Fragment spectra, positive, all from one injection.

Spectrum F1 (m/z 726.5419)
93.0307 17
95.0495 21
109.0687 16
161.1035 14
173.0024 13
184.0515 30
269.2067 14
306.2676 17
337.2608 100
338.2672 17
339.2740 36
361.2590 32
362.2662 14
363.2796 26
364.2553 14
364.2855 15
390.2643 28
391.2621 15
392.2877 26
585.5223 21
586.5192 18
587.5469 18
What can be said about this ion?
Best ion formula, uncertain: C41H77NO7P+. (p = 0.57). Eluted at 5.8 min.
Annotated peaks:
586.5192 C38H68NO3+
585.5223 C39H69O3+
390.2643 C23H36NO4+
364.2855 C22H38NO3+
338.2672 C20H36NO3+
337.2608 C20H35NO3+•
95.0495 C6H7O+

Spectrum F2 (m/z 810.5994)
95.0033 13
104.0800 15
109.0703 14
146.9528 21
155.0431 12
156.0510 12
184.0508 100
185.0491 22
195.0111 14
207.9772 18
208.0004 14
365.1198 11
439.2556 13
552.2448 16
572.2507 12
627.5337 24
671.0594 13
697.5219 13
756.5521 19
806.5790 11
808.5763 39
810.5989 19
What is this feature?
Best ion formula, uncertain: C46H85NO8P+. Eluted at 5.1 min.

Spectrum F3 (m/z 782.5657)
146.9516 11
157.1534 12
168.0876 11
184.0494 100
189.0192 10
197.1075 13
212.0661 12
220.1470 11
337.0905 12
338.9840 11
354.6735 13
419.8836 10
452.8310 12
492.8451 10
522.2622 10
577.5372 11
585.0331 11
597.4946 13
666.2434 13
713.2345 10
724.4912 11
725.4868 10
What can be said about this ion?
Tentatively the lipid PC 36:4 (C44H80NO8P, [M+H]+). A better scan would help confirm this. (p = 0.50). Eluted at 4.8 min.
Annotated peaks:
724.4912 C40H71NO8P+ loss of C4H10
577.5372 C41H69O+
168.0876 C5H14NO5+

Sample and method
Mass spectrometer: maXis
Method: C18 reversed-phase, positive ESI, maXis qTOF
Run type: blank
Data set: Cross Sectional CF Sputum Samples
